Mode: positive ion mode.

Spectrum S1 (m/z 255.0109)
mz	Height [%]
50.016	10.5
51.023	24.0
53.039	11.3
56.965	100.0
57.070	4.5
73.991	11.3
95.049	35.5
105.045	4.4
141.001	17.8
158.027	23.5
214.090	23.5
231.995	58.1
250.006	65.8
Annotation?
Fragments with one fitting formula: 53.039 C4H5+, 51.023 C4H3+. No formula scored well. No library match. Eluted at 5.1 min.

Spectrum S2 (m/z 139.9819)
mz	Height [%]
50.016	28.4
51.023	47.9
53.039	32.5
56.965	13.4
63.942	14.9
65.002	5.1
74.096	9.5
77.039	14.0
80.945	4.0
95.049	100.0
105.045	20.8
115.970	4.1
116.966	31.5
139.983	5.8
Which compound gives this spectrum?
No formula scored well. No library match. Eluted at 5.1 min.

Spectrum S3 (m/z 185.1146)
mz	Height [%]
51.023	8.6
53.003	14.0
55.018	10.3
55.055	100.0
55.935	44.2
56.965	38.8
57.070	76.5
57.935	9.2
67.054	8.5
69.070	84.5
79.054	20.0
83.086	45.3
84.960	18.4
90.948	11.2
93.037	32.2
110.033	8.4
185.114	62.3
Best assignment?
Fragments with one fitting formula: 57.070 C4H9+. Candidate ion formulas, none certain: C8H18NaO3+ (65% of fragment height). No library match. Eluted at 5.1 min.

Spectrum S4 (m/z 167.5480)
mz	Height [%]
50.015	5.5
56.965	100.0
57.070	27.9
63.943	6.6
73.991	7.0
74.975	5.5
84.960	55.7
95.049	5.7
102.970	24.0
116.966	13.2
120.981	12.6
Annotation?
Reads as inorganic or metal-containing ion. Eluted at 5.1 min.

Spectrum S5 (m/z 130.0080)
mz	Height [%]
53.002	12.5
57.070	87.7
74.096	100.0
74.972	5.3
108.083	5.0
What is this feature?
Reads as inorganic or metal-containing ion. A better scan would help confirm this. Eluted at 5.1 min.

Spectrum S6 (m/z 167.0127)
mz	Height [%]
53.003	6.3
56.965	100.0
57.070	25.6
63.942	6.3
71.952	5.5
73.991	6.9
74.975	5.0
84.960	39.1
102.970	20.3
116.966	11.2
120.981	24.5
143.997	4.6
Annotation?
Reads as inorganic or metal-containing ion. Eluted at 5.0 min.

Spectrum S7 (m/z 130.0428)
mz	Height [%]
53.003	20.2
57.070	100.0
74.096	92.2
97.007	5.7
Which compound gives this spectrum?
No formula scored well. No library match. Eluted at 5.0 min.

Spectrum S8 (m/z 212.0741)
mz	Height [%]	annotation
50.016	33.4	C4H2+•
51.023	45.3	C4H3+ (loss of C6H11NO2S)
53.003	4.8	C3HO+ (loss of C7H13NOS)
53.039	33.1	C4H5+ (loss of C6H9NO2S)
55.055	6.3	C4H7+ (loss of C6H7NO2S)
56.965	12.1
57.070	4.0	C4H9+ (loss of C6H5NO2S)
70.065	33.6	C4H8N+ (loss of C6H6O2S)
71.073	6.7
77.038	7.6	C6H5+ (loss of C4H9NO2S)
95.049	100.0	C6H7O+ (loss of C4H7NOS)
96.052	6.6
105.045	21.9
141.000	74.6	C6H5O2S+ (loss of C4H9N)
170.027	13.6	C7H8NO2S+ (loss of C3H6)
212.074	43.8	C10H14NO2S+ precursor
Annotation?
Best ion formula, uncertain: C10H14NO2S+. Eluted at 5.0 min.
Chance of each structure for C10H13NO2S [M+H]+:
1-(benzenesulfonyl)pyrrolidine, O=S(=O)(c1ccccc1)N1CCCC1 44%
other 56%

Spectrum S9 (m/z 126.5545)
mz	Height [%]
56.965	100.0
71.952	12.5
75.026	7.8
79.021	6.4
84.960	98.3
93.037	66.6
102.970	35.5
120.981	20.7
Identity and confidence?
Reads as inorganic or metal-containing ion. Eluted at 5.1 min.

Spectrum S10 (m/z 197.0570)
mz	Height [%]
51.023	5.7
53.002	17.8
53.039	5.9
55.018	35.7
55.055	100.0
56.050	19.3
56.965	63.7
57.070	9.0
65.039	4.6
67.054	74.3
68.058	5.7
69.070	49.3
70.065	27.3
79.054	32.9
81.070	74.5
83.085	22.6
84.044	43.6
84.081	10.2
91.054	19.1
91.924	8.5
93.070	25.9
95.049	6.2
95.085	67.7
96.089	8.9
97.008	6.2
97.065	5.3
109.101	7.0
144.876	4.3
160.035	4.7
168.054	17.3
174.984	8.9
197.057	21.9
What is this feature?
Fragments with one fitting formula: 97.065 C6H9O+, 93.070 C7H9+, 91.054 C7H7+, 84.044 C4H6NO+, 83.085 C6H11+, 79.054 C6H7+, 70.065 C4H8N+, 69.070 C5H9+, 67.054 C5H7+, 57.070 C4H9+, 56.050 C3H6N+, 55.055 C4H7+, 55.018 C3H3O+, 53.039 C4H5+, 51.023 C4H3+. Commonly read as 91.054 (benzyl or tropylium), 84.044 (glutamate or glutamine fragment), 70.065 (proline immonium), though other structures fit. No formula scored well. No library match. Eluted at 5.0 min.

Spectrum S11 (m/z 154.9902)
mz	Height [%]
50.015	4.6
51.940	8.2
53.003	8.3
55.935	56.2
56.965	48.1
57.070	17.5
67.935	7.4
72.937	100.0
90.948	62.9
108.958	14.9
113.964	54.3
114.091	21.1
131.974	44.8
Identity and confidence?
Reads as inorganic or metal-containing ion. Eluted at 5.0 min.

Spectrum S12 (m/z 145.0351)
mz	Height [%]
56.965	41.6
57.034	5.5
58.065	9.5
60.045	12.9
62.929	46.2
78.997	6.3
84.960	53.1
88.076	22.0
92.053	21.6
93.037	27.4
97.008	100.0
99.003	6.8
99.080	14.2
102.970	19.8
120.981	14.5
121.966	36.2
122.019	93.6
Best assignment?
No formula scored well. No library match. Eluted at 5.1 min.

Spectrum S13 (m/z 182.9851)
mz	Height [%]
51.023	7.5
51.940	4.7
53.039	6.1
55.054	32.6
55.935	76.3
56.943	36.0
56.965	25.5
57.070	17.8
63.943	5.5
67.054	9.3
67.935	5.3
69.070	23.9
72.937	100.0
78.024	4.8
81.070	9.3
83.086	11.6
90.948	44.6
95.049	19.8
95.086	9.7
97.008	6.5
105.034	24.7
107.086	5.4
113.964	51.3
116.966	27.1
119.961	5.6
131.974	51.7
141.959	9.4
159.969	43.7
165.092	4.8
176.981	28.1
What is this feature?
Reads as inorganic or metal-containing ion. Eluted at 5.0 min.

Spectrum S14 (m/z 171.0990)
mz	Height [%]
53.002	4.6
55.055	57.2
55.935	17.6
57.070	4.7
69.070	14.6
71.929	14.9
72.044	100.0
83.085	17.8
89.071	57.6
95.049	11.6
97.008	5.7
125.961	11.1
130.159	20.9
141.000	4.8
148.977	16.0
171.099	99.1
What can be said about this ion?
Fragments with one fitting formula: 95.049 C6H7O+. No formula scored well. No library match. Eluted at 5.0 min.

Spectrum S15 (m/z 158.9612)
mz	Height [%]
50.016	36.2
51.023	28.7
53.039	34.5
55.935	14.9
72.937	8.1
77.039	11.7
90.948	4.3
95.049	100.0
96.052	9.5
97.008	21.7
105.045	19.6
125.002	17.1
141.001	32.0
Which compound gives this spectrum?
Likely iron adduct ion: FeC3H5NO3+. A better scan would help confirm this. Eluted at 5.1 min.

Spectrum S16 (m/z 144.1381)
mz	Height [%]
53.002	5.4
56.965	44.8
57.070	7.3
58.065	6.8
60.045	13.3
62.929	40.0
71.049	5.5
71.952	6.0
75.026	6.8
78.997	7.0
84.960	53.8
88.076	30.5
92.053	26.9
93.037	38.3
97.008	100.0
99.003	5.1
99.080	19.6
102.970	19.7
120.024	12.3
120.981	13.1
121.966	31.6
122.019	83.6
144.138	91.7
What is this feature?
Best ion formula, uncertain: C8H18NO+. A better scan would help confirm this. Some main peaks are unassigned, so the spectrum may be mixed. Eluted at 5.1 min.

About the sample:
Source: Homo sapiens
Acquired on: Q Exactive
Material: plasma
Clinical group: first episode psychosis
Data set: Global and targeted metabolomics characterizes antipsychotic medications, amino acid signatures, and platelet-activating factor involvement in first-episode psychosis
